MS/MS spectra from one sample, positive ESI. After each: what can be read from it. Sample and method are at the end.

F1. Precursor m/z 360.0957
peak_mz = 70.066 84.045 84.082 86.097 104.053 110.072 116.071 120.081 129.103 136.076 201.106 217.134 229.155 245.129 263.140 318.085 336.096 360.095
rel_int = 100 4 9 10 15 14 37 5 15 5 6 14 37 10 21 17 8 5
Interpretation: Mass differences fit C2H2O to 318.085. Fragments with one fitting formula: 136.076 C8H10NO+, 129.103 C6H13N2O+, 116.071 C5H10NO2+, 110.072 C5H8N3+, 86.097 C5H12N+, 84.082 C5H10N+. RT = 307 s

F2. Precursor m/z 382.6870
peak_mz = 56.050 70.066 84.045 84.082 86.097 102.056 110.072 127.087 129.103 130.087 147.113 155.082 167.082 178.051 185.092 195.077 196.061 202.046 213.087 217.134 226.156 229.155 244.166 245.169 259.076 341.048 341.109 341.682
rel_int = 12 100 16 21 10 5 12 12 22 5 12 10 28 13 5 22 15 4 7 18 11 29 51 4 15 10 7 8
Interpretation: Fragments with one fitting formula: 167.082 C8H11N2O2+, 155.082 C7H11N2O2+, 147.113 C6H15N2O2+, 129.103 C6H13N2O+, 127.087 C6H11N2O+, 110.072 C5H8N3+, 102.056 C4H8NO2+, 86.097 C5H12N+, 84.082 C5H10N+, 84.045 C4H6NO+. RT = 307 s

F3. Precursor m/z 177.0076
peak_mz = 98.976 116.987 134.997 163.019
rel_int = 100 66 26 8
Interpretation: Reads as calcium adduct ion (CaC4H9O5+). RT = 307 s

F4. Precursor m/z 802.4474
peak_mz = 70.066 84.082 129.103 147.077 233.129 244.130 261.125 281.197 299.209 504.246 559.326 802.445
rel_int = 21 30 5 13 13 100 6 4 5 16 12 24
assignment = [C4H8N+] [C5H10N+] [C6H13N2O+] [C5H11N2O3+] [C13H17N2O2+] [C10H18N3O4+] [C14H17N2O3+] [C13H29O6+] [C14H27N4O3+] - - [C38H60N9O10+ (precursor)]
Interpretation: [M+H]+ of C38H59N9O10; a weak lead is CC(NC(=O)C(N)CCCCN)C(=O)NC(C(=O)N1CCCC1C(=O)NC(Cc1ccc(O)cc1)C(=O)N1CCCC1C(=O)NC(CCC(N)=O)C(=O)O)C(C)C or something close to it. Likely class: Carboxylic acids and derivatives. RT = 308 s.
Candidates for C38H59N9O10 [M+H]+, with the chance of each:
  67% CC(NC(=O)C(N)CCCCN)C(=O)NC(C(=O)N1CCCC1C(=O)NC(Cc1ccc(O)cc1)C(=O)N1CCCC1C(=O)NC(CCC(N)=O)C(=O)O)C(C)C
  33% other

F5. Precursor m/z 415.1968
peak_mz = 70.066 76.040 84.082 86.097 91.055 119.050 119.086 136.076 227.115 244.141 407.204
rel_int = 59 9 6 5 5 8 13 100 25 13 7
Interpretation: Fragments with one fitting formula: 136.076 C8H10NO+, 119.086 C9H11+, 84.082 C5H10N+. RT = 308 s

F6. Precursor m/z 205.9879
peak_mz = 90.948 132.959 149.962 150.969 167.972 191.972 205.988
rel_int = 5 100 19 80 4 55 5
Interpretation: Reads as inorganic or metal-containing ion. RT = 308 s

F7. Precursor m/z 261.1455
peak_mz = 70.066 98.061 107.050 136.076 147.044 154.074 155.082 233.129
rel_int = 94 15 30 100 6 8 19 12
assignment = [C4H8N+] [C5H8NO+] [C7H7O+] [C8H10NO+] [C9H7O2+] - [C7H11N2O2+] -
Interpretation: [M+H]+ of C11H20N2O5; a weak lead is gamma-Glutamylleucine, CC(C)CC(NC(=O)CCC(N)C(=O)O)C(=O)O or something close to it. Likely class: Carboxylic acids and derivatives. RT = 308 s.
Candidates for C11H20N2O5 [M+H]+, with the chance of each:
  21% gamma-Glutamylleucine, CC(C)CC(NC(=O)CCC(N)C(=O)O)C(=O)O
  5% gamma-Glu-Ile, CCC(C)C(NC(=O)CCC(N)C(=O)O)C(=O)O
  74% other

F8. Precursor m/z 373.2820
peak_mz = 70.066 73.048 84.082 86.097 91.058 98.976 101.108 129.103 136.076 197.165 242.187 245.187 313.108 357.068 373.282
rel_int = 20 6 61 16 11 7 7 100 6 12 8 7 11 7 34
assignment = [C4H8N+] - [C5H10N+] [C5H12N+] - - [C5H13N2+] [C6H13N2O+] [C8H10NO+] [C11H21N2O+] [C12H24N3O2+] [C12H25N2O3+] - - [C18H37N4O4+ (precursor)]
Interpretation: [M+H]+ of C18H36N4O4; a weak lead is Leu-Lys-Leu, CC(C)CC(N)C(=O)NC(CCCCN)C(=O)NC(CC(C)C)C(=O)O or something close to it. RT = 309 s

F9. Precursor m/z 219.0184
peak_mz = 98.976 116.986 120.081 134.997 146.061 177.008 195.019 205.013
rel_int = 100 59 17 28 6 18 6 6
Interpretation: Mass differences fit C2H2O to 177.008. Formula candidates: C4H13O6P2+ (38% of fragment height). RT = 309 s

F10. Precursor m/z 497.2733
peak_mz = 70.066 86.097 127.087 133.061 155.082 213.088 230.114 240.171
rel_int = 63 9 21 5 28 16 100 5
assignment = [C4H8N+] [C5H12N+] [C6H11N2O+] [C4H9N2O3+] [C7H11N2O2+] [C9H13N2O4+] [C9H16N3O4+] [C12H22N3O2+]
Interpretation: [M+H]+ of C22H36N6O7; a weak lead is CCC(C)C(NC(=O)C1CCCN1C(=O)CN)C(=O)N1CCCC1C(=O)NC(CC(N)=O)C(=O)O or something close to it. Likely class: Polypeptides. RT = 310 s.
Candidates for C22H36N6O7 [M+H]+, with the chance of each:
  20% CCC(C)C(NC(=O)C1CCCN1C(=O)CN)C(=O)N1CCCC1C(=O)NC(CC(N)=O)C(=O)O
  6% CC(C)CC(NC(=O)C1CCCN1C(=O)CN)C(=O)N1CCCC1C(=O)NC(CC(N)=O)C(=O)O (in silico)
  74% other

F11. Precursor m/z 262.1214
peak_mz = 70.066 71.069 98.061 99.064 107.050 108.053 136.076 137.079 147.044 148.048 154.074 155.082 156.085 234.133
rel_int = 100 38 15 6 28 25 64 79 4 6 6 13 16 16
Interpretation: Fragments with one fitting formula: 155.082 C7H11N2O2+, 136.076 C8H10NO+, 107.050 C7H7O+, 98.061 C5H8NO+. RT = 310 s

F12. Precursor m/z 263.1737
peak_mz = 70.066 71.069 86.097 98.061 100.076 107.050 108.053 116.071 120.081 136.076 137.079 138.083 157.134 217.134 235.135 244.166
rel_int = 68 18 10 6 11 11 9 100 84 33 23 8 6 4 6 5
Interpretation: Fragments with one fitting formula: 157.134 C8H17N2O+, 116.071 C5H10NO2+, 100.076 C5H10NO+, 98.061 C5H8NO+, 86.097 C5H12N+. RT = 310 s

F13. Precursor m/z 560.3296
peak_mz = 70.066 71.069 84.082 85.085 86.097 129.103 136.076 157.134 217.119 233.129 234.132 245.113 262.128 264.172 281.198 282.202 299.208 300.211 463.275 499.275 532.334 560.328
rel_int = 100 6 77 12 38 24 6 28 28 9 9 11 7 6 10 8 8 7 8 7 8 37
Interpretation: C28H43N6O6+; most likely C28H42N6O6 as [M+H]+. No structure assigned. What was isolated is the M+1 isotope of that ion. RT = 311 s

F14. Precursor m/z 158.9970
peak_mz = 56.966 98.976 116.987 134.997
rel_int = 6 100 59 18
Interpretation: Reads as inorganic or metal-containing ion. RT = 311 s

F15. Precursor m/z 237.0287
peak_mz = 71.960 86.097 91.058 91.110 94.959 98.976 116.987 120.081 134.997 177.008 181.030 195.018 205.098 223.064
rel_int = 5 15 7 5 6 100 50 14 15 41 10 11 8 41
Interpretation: Reads as siloxane background ion. A better scan would help confirm this. RT = 312 s

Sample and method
Species: Pseudomonas frederiksbergensis
Mass spectrometer: Q Exactive
Study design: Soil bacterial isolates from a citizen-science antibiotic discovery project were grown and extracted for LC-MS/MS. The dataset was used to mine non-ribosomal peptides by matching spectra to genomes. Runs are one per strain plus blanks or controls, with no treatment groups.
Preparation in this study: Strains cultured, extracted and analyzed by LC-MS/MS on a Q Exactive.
Strain: OS210
Data set: Tiny Earth JGI strains Batch 1
Keywords: Tiny Earth, JGI, Antibiotic Discovery
Repository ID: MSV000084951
